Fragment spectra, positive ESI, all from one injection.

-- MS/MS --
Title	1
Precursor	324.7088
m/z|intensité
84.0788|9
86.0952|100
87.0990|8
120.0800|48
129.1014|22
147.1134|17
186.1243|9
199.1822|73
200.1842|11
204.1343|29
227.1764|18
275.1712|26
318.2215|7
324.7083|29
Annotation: Low-mass fragments fit 86.0952 C5H12N+. It comes off at 2.6 min.

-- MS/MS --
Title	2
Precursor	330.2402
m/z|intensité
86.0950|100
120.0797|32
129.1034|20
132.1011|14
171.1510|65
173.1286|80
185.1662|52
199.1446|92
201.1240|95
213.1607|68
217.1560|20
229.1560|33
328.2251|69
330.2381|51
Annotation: Likely formula C16H31N3O4 ([M+H]+, ion C16H32N3O4+). It comes off at 2.6 min.
Annotated peaks: 120.0797 C8H10N+ | 129.1034 C6H13N2O+ | 132.1011 C6H14NO2+ (C10H18N2O2 lost) | 173.1286 C8H17N2O2+ (C8H15NO2 lost) | 185.1662 C10H21N2O+ (C6H11NO3 lost) | 199.1446 C10H19N2O2+ (C6H13NO2 lost) | 201.1240 C9H17N2O3+ (C7H15NO lost) | 213.1607 C11H21N2O2+ (C5H11NO2 lost) | 217.1560 C10H21N2O3+ (C6H11NO lost) | 229.1560 C11H21N2O3+ (C5H11NO lost) | 330.2381 C16H32N3O4+ precursor

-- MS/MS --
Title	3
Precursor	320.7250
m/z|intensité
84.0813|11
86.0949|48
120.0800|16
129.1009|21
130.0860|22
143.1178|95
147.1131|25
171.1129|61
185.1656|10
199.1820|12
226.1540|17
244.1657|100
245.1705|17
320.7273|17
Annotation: Low-mass fragments fit 84.0813 C5H10N+. It comes off at 2.5 min.

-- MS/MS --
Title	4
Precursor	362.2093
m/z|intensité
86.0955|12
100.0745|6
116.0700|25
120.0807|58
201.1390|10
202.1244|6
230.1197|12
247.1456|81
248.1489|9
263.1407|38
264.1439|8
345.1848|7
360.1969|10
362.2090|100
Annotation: [M+H]+ of C19H27N3O4; a weak lead is Val-Phe-Pro, CC(C)C(N)C(=O)NC(Cc1ccccc1)C(=O)N1CCCC1C(=O)O or something close to it. It comes off at 2.6 min.
Annotated peaks: 86.0955 C5H12N+ | 100.0745 C5H10NO+ | 116.0700 C5H10NO2+ | 120.0807 C8H10N+ | 201.1390 C13H17N2+ (C6H11NO4 lost) | 202.1244 C13H16NO+ (C6H12N2O3 lost) | 247.1456 C14H19N2O2+ (C5H9NO2 lost) | 263.1407 C14H19N2O3+ (C5H9NO lost) | 362.2090 C19H28N3O4+ precursor

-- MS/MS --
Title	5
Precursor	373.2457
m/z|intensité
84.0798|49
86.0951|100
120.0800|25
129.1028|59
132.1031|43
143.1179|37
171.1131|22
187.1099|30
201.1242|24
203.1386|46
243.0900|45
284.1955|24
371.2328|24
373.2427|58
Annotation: Ion formula probably C17H33N4O5+. It comes off at 2.5 min.
Chance of each structure for C17H32N4O5 [M+H]+: CCC(C)C(NC(=O)CN)C(=O)NC(CC(C)C)C(=O)NC(C)C(=O)O (9%) | CC(C)CC(NC(=O)C(C)NC(=O)C(NC(=O)C(C)N)C(C)C)C(=O)O (5%) | something else (86%)
Annotated peaks: 84.0798 C5H10N+ | 86.0951 C5H12N+ | 120.0800 C8H10N+ | 129.1028 C6H13N2O+ | 132.1031 C6H14NO2+ | 143.1179 C7H15N2O+ | 171.1131 C8H15N2O2+ | 201.1242 C9H17N2O3+ (C8H16N2O2 lost) | 203.1386 C9H19N2O3+ (C8H14N2O2 lost) | 284.1955 C14H26N3O3+ (C3H7NO2 lost) | 373.2427 C17H33N4O5+ precursor

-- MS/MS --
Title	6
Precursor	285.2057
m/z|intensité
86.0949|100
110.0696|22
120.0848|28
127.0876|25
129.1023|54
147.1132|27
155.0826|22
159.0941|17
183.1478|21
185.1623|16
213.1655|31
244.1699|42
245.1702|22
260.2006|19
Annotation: No annotation. It comes off at 2.4 min.

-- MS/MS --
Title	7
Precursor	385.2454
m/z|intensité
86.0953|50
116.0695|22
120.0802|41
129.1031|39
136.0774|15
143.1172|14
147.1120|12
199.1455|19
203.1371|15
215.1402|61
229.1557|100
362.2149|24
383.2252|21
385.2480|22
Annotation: Likely formula C18H32N4O5 ([M+H]+, ion C18H33N4O5+). It comes off at 2.6 min.
Annotated peaks: 86.0953 C5H12N+ | 120.0802 C8H10N+ | 129.1031 C6H13N2O+ | 143.1172 C7H15N2O+ | 147.1120 C6H15N2O2+ | 199.1455 C10H19N2O2+ (C8H14N2O3 lost) | 215.1402 C10H19N2O3+ (C8H14N2O2 lost) | 229.1557 C11H21N2O3+ (C7H12N2O2 lost) | 385.2480 C18H33N4O5+ precursor

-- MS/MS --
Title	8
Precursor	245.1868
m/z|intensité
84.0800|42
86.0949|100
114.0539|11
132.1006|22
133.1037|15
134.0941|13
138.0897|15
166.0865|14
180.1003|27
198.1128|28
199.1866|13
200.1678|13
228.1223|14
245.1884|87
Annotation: Low-mass fragments fit 84.0800 C5H10N+. It comes off at 2.5 min.

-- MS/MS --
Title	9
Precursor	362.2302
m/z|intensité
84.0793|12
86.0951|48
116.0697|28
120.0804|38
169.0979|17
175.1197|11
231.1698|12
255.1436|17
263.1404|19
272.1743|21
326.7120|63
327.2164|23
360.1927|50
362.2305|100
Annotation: Low-mass fragments fit 116.0697 C5H10NO2+, 86.0951 C5H12N+. It comes off at 2.5 min.

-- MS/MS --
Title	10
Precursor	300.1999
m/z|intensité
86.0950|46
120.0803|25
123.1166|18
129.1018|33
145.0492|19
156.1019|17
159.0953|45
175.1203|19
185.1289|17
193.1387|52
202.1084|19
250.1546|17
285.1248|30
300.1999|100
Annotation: Low-mass fragments fit 123.1166 C9H15+. It comes off at 2.5 min.

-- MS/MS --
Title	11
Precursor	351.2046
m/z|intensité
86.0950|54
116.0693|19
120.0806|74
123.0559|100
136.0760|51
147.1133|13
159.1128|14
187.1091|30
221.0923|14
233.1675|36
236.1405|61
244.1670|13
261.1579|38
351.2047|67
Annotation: Likely formula C17H26N4O4 ([M+H]+, ion C17H27N4O4+). A better scan would help confirm this. It comes off at 2.5 min.
Annotated peaks: 120.0806 C8H10N+ | 123.0559 C6H7N2O+ | 136.0760 C8H10NO+ | 147.1133 C6H15N2O2+ | 159.1128 C7H15N2O2+ (C10H12N2O2 lost) | 187.1091 C8H15N2O3+ (C9H12N2O lost) | 221.0923 C11H13N2O3+ (C6H14N2O lost) | 236.1405 C12H18N3O2+ (C5H9NO2 lost) | 351.2047 C17H27N4O4+ precursor

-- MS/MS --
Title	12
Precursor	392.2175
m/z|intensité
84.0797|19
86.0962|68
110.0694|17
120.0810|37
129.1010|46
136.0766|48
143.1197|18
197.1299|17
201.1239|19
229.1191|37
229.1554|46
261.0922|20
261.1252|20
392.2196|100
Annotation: Likely formula C20H29N3O5 ([M+H]+, ion C20H30N3O5+). It comes off at 2.6 min.
Chance of each structure for C20H29N3O5 [M+H]+: Tyr-Pro-Ile, CCC(C)C(NC(=O)C1CCCN1C(=O)C(N)Cc1ccc(O)cc1)C(=O)O (8%) | Tyr-Pro-Leu, CC(C)CC(NC(=O)C1CCCN1C(=O)C(N)Cc1ccc(O)cc1)C(=O)O (7%) | something else (85%)
Annotated peaks: 84.0797 C5H10N+ | 86.0962 C5H12N+ | 120.0810 C8H10N+ | 129.1010 C6H13N2O+ | 136.0766 C8H10NO+ | 197.1299 C10H17N2O2+ (C10H13NO3 lost) | 201.1239 C9H17N2O3+ (C11H13NO2 lost) | 229.1191 C10H17N2O4+ (C10H13NO lost) | 229.1554 C11H21N2O3+ (C9H9NO2 lost) | 261.1252 C14H17N2O3+ (C6H13NO2 lost) | 392.2196 C20H30N3O5+ precursor

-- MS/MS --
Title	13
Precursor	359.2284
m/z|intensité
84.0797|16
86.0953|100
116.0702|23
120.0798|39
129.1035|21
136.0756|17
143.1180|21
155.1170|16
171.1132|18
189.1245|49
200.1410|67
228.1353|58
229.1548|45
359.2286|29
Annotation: Ion formula probably C16H31N4O5+. A better scan would help confirm this. It comes off at 2.5 min.
Chance of each structure for C16H30N4O5 [M+H]+: Asn-Ile-Ile, CCC(C)C(NC(=O)C(NC(=O)C(N)CC(N)=O)C(C)CC)C(=O)O (11%) | Ile-Asn-Ile, CCC(C)C(N)C(=O)NC(CC(N)=O)C(=O)NC(C(=O)O)C(C)CC (11%) | Leu-Asn-Ile, CCC(C)C(NC(=O)C(CC(N)=O)NC(=O)C(N)CC(C)C)C(=O)O (10%) | Ile-Asn-Leu, CCC(C)C(N)C(=O)NC(CC(N)=O)C(=O)NC(CC(C)C)C(=O)O (5%) | Leu-Asn-Leu, CC(C)CC(N)C(=O)NC(CC(N)=O)C(=O)NC(CC(C)C)C(=O)O (5%) | something else (58%)
Annotated peaks: 84.0797 C5H10N+ | 86.0953 C5H12N+ | 116.0702 C5H10NO2+ | 120.0798 C8H10N+ | 129.1035 C6H13N2O+ | 136.0756 C8H10NO+ | 143.1180 C7H15N2O+ | 155.1170 C8H15N2O+ | 171.1132 C8H15N2O2+ (C8H16N2O3 lost) | 189.1245 C8H17N2O3+ (C8H14N2O2 lost) | 228.1353 C10H18N3O3+ (C6H13NO2 lost) | 229.1548 C11H21N2O3+ (C5H10N2O2 lost) | 359.2286 C16H31N4O5+ precursor

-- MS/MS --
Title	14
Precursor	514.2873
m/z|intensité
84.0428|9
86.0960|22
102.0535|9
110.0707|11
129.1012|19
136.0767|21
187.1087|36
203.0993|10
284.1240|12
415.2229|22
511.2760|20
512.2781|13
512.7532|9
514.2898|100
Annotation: Likely formula C23H39N5O8 ([M+H]+, ion C23H40N5O8+). A better scan would help confirm this. It comes off at 2.5 min.
Annotated peaks: 86.0960 C5H12N+ | 110.0707 C5H8N3+ | 136.0767 C8H10NO+ | 187.1087 C8H15N2O3+ | 284.1240 C12H18N3O5+ | 514.2898 C23H40N5O8+ precursor

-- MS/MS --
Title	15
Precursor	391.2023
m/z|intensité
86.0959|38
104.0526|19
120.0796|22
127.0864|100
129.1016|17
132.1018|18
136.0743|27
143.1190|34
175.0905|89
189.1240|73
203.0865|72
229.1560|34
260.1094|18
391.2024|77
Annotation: Likely formula C16H30N4O5S ([M+H]+, ion C16H31N4O5S+). It comes off at 2.5 min.
Chance of each structure for C16H30N4O5S [M+H]+: CCC(C)C(NC(=O)CNC(=O)C(CCSC)NC(=O)C(C)N)C(=O)O (in silico) (6%) | CCC(C)C(NC(=O)CNC(=O)C(CCSC)NC(=O)CCN)C(=O)O (6%) | something else (88%)
Annotated peaks: 86.0959 C5H12N+ | 104.0526 C4H10NS+ | 120.0796 C8H10N+ | 127.0864 C6H11N2O+ | 129.1016 C6H13N2O+ | 132.1018 C6H14NO2+ | 143.1190 C7H15N2O+ | 175.0905 C7H15N2OS+ | 189.1240 C8H17N2O3+ | 229.1560 C11H21N2O3+ (C5H10N2O2S lost) | 260.1094 C15H18NOS+ (CH13N3O4 lost) | 391.2024 C16H31N4O5S+ precursor

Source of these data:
Source: Mus musculus
Instrument: maXis
Preparation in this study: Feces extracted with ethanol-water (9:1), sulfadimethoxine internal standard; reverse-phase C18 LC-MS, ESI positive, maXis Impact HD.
Antibiotics: none
Genotype: Iga knockout
Method: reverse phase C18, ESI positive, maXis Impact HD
Material: feces
Health: obese no IgA
Extract: ethanol-water (9:1)
Treatment: high-fat diet
Strain: C57Bl/6
Time: 11 months
Title: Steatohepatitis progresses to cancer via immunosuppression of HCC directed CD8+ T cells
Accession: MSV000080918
